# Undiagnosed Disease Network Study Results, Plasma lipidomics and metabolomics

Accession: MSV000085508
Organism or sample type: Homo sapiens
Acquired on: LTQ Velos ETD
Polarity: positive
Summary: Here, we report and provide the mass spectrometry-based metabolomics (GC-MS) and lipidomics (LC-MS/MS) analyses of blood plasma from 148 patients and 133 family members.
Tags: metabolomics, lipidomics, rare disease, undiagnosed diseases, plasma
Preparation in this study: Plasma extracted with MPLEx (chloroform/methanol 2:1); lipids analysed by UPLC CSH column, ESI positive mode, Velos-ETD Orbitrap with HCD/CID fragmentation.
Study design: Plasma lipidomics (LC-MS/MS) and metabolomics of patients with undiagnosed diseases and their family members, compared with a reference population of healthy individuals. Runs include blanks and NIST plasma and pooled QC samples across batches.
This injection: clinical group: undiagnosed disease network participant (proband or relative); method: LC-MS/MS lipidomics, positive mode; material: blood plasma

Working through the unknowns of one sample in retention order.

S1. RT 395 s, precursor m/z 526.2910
180.965	4
385.228	100
467.218	6	C24H36O7P+
508.224	41
509.318	4
ID: Ion formula probably C27H45NO7P+. This scan alone may not settle the call.

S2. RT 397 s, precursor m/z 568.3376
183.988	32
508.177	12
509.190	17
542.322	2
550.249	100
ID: The ion is C30H51NO7P+. This scan alone may not settle the call. Some main peaks are unassigned, so the spectrum may be mixed.

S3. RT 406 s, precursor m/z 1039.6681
104.107	55	C5H14NO+
125.000	3
184.073	100	C5H15NO4P+
185.077	3
258.110	3
337.273	2
502.329	16
503.332	3
520.339	84
521.342	17
ID: Ion formula probably C52H101N2O14P2+. Likely class: Glycerophospholipids.
